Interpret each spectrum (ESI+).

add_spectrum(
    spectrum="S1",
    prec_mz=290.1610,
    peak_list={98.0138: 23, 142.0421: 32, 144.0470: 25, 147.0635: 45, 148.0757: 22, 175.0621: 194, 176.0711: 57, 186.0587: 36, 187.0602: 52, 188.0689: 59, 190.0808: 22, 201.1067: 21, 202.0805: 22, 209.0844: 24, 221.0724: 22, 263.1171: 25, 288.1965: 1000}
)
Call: Best ion formula, uncertain: C14H20N5O2+. Some main peaks are unassigned, so the spectrum may be mixed. tR 5.4 min.

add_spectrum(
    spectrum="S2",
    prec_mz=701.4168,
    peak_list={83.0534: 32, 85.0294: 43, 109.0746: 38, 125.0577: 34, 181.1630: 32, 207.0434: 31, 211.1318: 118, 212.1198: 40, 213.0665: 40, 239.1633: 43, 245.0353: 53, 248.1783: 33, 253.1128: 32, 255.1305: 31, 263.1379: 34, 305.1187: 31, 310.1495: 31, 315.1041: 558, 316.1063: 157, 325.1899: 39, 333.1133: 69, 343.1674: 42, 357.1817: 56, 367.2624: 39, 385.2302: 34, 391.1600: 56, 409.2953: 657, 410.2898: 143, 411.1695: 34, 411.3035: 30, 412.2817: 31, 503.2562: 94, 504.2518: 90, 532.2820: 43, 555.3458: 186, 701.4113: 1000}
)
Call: Tentatively CCCCCCCCCC(CC(=O)O)OC(=O)CC(CCCCCCC)OC1OC(C)C(O)C(O)C1OC1OC(C)C(O)C(O)C1O or a related isomer (C34H62O13, [M+Na]+). Confidence 0.52. tR 5.5 min.
Ranked candidates for C34H62O13 [M+Na]+: CCCCCCCCCC(CC(=O)O)OC(=O)CC(CCCCCCC)OC1OC(C)C(O)C(O)C1OC1OC(C)C(O)C(O)C1O 38%; not listed 62%
Assigned peaks: 85.0294: C4H5O2+; 125.0577: C5H10NaO2+; 411.3035: C22H44NaO5+; 555.3458: C28H52NaO9+ (loss of C6H10O4); 701.4113: C34H62NaO13+ precursor

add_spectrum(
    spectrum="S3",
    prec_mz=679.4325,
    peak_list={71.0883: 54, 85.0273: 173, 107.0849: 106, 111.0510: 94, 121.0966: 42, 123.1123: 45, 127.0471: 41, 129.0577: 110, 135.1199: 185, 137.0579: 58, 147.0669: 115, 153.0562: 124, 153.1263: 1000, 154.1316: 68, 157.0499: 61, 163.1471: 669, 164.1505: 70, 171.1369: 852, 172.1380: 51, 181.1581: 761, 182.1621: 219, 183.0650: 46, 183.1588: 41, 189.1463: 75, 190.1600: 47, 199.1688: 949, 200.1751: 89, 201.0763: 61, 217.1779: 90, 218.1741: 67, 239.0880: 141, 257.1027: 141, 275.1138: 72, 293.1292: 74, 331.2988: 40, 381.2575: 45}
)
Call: Tentatively CCCCCCCCCC(CC(=O)OC(CCCCCCC)CC(=O)O)OC1OC(C)C(O)C(O)C1OC1OC(C)C(O)C(O)C1O or a related isomer (C34H62O13, [M+H]+). Class: Fatty Acyls. Confidence 0.52. tR 5.5 min.
Ranked candidates for C34H62O13 [M+H]+: CCCCCCCCCC(CC(=O)OC(CCCCCCC)CC(=O)O)OC1OC(C)C(O)C(O)C1OC1OC(C)C(O)C(O)C1O 18%; CCCCCCCCCC(CC(=O)O)OC(=O)CC(CCCCCCC)OC1OC(C)C(O)C(O)C1OC1OC(C)C(O)C(O)C1O 14%; not listed 68%
Assigned peaks: 85.0273: C4H5O2+; 107.0849: C8H11+; 137.0579: C8H9O2+; 147.0669: C6H11O4+; 153.0562: C8H9O3+; 153.1263: C10H17O+; 157.0499: C7H9O4+; 163.1471: C12H19+; 171.1369: C10H19O2+; 181.1581: C12H21O+; 183.0650: C9H11O4+; 189.1463: C10H21O3+; 199.1688: C12H23O2+; 201.0763: C9H13O5+; 217.1779: C12H25O3+; 239.0880: C19H11+; 257.1027: C12H17O6+; 275.1138: C12H19O7+; 293.1292: C23H17+; 331.2988: C23H39O+

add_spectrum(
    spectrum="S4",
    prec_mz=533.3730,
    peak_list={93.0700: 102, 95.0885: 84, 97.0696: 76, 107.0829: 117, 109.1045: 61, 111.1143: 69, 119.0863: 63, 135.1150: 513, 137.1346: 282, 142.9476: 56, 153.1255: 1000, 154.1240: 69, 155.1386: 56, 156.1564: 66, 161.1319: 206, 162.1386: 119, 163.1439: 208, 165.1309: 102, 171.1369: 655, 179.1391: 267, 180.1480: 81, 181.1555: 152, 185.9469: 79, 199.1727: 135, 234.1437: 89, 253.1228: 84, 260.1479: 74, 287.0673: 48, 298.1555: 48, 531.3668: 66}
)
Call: Best ion formula, uncertain: C28H53O9+. A better scan would help confirm this. Confidence 0.84. tR 5.5 min.
Ranked candidates for C28H52O9 [M+H]+: CCCCCCCCCC(CC(=O)O)OC(=O)CC(CCCCCCC)OC1OC(C)C(O)C(O)C1O 28%; CCCCCCCCCC(CC(=O)OC(CCCCCCC)CC(=O)O)OC1OC(C)C(O)C(O)C1O 20%; not listed 52%
Assigned peaks: 93.0700: C7H9+; 119.0863: C9H11+; 135.1150: C10H15+; 153.1255: C10H17O+; 161.1319: C12H17+; 171.1369: C10H19O2+; 253.1228: C17H17O2+

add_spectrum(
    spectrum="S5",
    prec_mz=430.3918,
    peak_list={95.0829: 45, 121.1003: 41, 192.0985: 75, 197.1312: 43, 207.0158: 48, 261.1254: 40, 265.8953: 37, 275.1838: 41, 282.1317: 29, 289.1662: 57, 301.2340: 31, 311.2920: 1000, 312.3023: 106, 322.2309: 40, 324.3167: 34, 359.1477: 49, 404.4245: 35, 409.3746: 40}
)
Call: Tentatively bis(2-hydroxyethyl)-methyl-(2-octadecanoyloxyethyl)azanium, CCCCCCCCCCCCCCCCCC(=O)OCC[N+](C)(CCO)CCO or a related isomer (C25H52NO4, [M]+). A better scan would help confirm this. Confidence 0.55. tR 5.5 min.
Ranked candidates: bis(2-hydroxyethyl)-methyl-(2-octadecanoyloxyethyl)azanium, CCCCCCCCCCCCCCCCCC(=O)OCC[N+](C)(CCO)CCO as [M]+ 55%; 2-(2-prop-2-enoxyethoxy)ethyl octadecanoate, C=CCOCCOCCOC(=O)CCCCCCCCCCCCCCCCC as [M+NH4]+ 3%; 2-[2-[2-(methylamino)ethoxy]ethoxy]ethyl octadecanoate, CCCCCCCCCCCCCCCCCC(=O)OCCOCCOCCNC as [M+H]+ 3%; not listed 39%
Assigned peaks: 121.1003: C9H13+; 311.2920: C20H39O2+ (loss of C5H13NO2)

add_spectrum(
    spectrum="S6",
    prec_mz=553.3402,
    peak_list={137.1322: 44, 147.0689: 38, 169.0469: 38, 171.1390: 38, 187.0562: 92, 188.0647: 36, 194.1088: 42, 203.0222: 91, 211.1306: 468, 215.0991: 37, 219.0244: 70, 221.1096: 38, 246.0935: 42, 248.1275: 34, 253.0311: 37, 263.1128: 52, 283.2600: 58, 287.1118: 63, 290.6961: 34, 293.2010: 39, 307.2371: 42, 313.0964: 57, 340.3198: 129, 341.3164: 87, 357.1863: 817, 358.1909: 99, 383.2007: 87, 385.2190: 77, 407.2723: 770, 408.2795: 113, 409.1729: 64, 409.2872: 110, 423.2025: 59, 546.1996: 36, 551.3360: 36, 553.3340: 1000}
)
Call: Best ion formula, uncertain: C28H50NaO9+. A better scan would help confirm this. Confidence 0.55. tR 5.7 min.
Assigned peaks: 137.1322: C10H17+; 169.0469: C6H10NaO4+; 171.1390: C10H19O2+; 283.2600: C18H35O2+; 357.1863: C16H30NaO7+ (loss of C12H20O2); 383.2007: C18H32NaO7+ (loss of C10H18O2); 407.2723: C22H40NaO5+ (loss of C6H10O4); 423.2025: C20H32NaO8+ (loss of C8H18O); 553.3340: C28H50NaO9+ precursor

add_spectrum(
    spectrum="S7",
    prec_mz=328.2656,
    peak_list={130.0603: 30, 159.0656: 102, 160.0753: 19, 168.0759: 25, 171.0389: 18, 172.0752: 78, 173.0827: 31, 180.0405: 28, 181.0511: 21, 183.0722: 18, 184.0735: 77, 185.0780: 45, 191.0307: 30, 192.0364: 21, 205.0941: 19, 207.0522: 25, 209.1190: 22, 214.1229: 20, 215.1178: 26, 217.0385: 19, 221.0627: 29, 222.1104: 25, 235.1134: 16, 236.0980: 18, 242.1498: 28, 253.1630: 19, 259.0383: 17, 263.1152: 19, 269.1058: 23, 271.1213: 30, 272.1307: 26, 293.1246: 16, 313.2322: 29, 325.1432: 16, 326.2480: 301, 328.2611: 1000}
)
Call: Best ion formula, uncertain: C22H34NO+. A better scan would help confirm this. tR 5.7 min.

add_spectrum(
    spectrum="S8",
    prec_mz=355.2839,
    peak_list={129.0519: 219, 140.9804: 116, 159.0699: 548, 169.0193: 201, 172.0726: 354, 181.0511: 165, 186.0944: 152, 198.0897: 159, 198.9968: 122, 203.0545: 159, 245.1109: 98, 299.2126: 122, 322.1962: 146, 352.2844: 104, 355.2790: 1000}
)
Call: Best ion formula, uncertain: C24H36NO+. What was isolated is the M+1 isotope of that ion. tR 5.7 min.

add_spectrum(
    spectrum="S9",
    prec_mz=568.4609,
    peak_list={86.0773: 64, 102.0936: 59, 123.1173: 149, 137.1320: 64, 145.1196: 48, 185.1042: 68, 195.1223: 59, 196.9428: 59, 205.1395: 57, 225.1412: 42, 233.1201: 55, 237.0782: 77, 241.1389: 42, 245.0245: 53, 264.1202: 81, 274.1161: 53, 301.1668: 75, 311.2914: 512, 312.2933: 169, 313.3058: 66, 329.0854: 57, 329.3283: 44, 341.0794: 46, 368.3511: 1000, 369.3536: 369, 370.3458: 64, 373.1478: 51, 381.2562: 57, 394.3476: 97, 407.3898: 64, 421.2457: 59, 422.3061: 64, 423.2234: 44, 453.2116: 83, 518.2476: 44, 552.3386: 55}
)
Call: C33H62NO6+; most likely C33H61NO6 as [M+H]+. No structure assigned. A better scan would help confirm this. Confidence 0.76. tR 5.8 min.
Ranked candidates for C33H61NO6 [M+H]+: CCCCCCCCCCCCCCCCCC(=O)OCCN1C(C)(C)CC(OC(=O)CCC(=O)O)CC1(C)C (in silico) 16%; not listed 84%
Assigned peaks: 123.1173: C9H15+; 137.1320: C10H17+; 195.1223: C8H19O5+; 264.1202: C14H18NO4+; 311.2914: C20H39O2+; 368.3511: C23H46NO2+; 407.3898: C27H51O2+ (loss of C6H11NO4)

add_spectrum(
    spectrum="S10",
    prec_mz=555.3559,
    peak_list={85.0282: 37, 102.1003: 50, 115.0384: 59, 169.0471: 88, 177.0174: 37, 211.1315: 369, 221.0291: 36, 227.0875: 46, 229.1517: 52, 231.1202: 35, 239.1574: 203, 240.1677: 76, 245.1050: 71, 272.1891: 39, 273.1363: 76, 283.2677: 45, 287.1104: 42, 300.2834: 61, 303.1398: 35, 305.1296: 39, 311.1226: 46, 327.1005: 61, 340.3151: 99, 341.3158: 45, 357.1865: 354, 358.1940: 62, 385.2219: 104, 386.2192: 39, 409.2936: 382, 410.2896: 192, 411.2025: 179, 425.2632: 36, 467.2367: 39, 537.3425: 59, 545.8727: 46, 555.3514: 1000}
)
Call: C28H52NaO9+; most likely C28H52O9 as [M+Na]+. No structure assigned. A better scan would help confirm this. Confidence 0.82. tR 5.8 min.
Ranked candidates for C28H52O9 [M+Na]+: CCCCCCCCCC(CC(=O)O)OC(=O)CC(CCCCCCC)OC1OC(C)C(O)C(O)C1O 34%; CCCCCCCCCC(CC(=O)OC(CCCCCCC)CC(=O)O)OC1OC(C)C(O)C(O)C1O 11%; not listed 55%
Assigned peaks: 85.0282: C4H5O2+; 169.0471: C6H10NaO4+; 273.1363: C13H21O6+; 411.2025: C19H32NaO8+ (loss of C9H20O); 537.3425: C28H50NaO8+ (loss of H2O); 555.3514: C28H52NaO9+ precursor

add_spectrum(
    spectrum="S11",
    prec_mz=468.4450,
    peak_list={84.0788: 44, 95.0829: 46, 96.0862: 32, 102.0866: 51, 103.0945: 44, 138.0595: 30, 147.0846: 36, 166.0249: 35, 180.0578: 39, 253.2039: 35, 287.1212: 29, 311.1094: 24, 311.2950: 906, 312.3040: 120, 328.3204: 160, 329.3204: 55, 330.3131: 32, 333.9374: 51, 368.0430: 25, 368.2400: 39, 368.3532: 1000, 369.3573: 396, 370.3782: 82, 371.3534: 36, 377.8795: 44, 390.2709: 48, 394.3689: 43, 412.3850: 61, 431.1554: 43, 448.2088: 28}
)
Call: Tentatively CCCCCCCCCCCCCCCCCC(=O)OCCN1C(C)(C)CC(O)CC1(C)C or a related isomer (C29H57NO3, [M+H]+). A better scan would help confirm this. Confidence 0.56. tR 5.8 min.
Ranked candidates for C29H57NO3 [M+H]+: CCCCCCCCCCCCCCCCCC(=O)OCCN1C(C)(C)CC(O)CC1(C)C 56%; not listed 44%
Assigned peaks: 311.2950: C20H39O2+ (loss of C9H19NO); 328.3204: C20H42NO2+ (loss of C9H16O); 368.3532: C23H46NO2+ (loss of C6H12O); 394.3689: C25H48NO2+ (loss of C4H10O)

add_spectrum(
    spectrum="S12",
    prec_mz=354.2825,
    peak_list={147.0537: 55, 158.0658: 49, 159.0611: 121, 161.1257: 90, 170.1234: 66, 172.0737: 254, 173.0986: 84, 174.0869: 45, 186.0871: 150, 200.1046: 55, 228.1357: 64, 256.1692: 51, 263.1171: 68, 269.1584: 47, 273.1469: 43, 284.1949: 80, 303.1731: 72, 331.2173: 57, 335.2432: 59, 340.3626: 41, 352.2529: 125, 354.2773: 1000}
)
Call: Best ion formula, uncertain: C24H36NO+. A better scan would help confirm this. tR 5.8 min.

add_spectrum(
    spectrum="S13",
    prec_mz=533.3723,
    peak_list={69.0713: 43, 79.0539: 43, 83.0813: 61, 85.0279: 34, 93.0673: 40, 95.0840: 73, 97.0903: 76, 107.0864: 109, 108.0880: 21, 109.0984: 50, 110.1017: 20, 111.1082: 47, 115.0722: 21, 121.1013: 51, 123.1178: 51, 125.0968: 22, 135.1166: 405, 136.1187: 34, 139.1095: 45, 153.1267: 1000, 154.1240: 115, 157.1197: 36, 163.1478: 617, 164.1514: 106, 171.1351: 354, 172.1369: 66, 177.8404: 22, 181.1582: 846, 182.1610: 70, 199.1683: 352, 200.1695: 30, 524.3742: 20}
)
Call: C28H53O9+; most likely C28H52O9 as [M+H]+. No structure assigned. Confidence 0.97. tR 5.9 min.
Ranked candidates for C28H52O9 [M+H]+: CCCCCCCCCC(CC(=O)O)OC(=O)CC(CCCCCCC)OC1OC(C)C(O)C(O)C1O 30%; CCCCCCCCCC(CC(=O)OC(CCCCCCC)CC(=O)O)OC1OC(C)C(O)C(O)C1O 25%; not listed 45%
Assigned peaks: 69.0713: C5H9+; 79.0539: C6H7+; 95.0840: C7H11+; 107.0864: C8H11+; 121.1013: C9H13+; 123.1178: C9H15+; 135.1166: C10H15+; 153.1267: C10H17O+; 163.1478: C12H19+; 181.1582: C12H21O+; 199.1683: C12H23O2+

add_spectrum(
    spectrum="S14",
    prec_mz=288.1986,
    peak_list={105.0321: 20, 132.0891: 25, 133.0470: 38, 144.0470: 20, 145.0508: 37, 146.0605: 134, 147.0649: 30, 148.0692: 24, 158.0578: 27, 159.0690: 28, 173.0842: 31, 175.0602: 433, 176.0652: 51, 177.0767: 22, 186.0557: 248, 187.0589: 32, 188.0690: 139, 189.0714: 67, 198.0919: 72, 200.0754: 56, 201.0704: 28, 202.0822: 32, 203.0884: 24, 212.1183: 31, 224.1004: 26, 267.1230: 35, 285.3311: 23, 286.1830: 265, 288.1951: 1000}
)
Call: Composition C18H26NO2+; not identified further. tR 5.9 min.

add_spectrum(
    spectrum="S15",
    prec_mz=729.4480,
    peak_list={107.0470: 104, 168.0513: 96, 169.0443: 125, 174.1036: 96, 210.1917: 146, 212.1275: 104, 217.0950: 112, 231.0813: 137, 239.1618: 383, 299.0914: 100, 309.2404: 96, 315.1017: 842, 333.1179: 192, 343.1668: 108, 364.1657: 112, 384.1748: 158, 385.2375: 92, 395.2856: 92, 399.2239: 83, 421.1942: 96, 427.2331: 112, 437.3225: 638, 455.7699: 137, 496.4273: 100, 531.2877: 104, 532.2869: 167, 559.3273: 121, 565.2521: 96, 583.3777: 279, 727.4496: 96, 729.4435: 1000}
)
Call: Best ion formula, uncertain: C36H66NaO13+. A better scan would help confirm this. Confidence 0.66. tR 6.0 min.
Ranked candidates for C36H66O13 [M+Na]+: CCCCCCCCCC(CC(=O)O)OC(=O)CC(CCCCCCCCC)OC1OC(C)C(O)C(O)C1OC1OC(C)C(O)C(O)C1O 30%; not listed 70%
Assigned peaks: 107.0470: C5H8NaO+; 399.2239: C17H35O10+; 421.1942: C15H33O13+; 559.3273: C25H51O13+ (loss of C11H15Na); 583.3777: C30H56NaO9+ (loss of C6H10O4); 729.4435: C36H66NaO13+ precursor

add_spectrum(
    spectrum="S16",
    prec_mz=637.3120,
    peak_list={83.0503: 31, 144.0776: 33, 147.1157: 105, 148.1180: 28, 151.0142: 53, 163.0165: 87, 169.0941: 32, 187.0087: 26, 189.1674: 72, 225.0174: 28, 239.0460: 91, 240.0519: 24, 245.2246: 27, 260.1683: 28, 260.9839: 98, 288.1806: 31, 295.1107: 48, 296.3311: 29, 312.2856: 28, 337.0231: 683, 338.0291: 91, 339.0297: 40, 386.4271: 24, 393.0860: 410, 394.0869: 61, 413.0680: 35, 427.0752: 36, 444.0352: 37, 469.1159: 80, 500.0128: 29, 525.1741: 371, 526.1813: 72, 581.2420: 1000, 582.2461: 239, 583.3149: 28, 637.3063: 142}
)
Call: Best ion formula, uncertain: C33H51O8P2+. Confidence 0.58. tR 6.4 min.
Ranked candidates for C33H50O8P2 [M+H]+: CC(C)(C)c1ccc(OP2(=O)OCC3(CO2)COP(=O)(Oc2ccc(C(C)(C)C)cc2C(C)(C)C)OC3)c(C(C)(C)C)c1 47%; not listed 53%
Assigned peaks: 147.1157: C11H15+; 151.0142: C4H8O4P+; 260.9839: C12H7O3P2+; 393.0860: C15H23O8P2+; 469.1159: C21H27O8P2+ (loss of C12H24); 525.1741: C25H35O8P2+ (loss of C8H16); 581.2420: C29H43O8P2+ (loss of C4H8); 637.3063: C33H51O8P2+ precursor

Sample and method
Sample origin: Pseudomonas aeruginosa
Acquired on: microTOF LC
This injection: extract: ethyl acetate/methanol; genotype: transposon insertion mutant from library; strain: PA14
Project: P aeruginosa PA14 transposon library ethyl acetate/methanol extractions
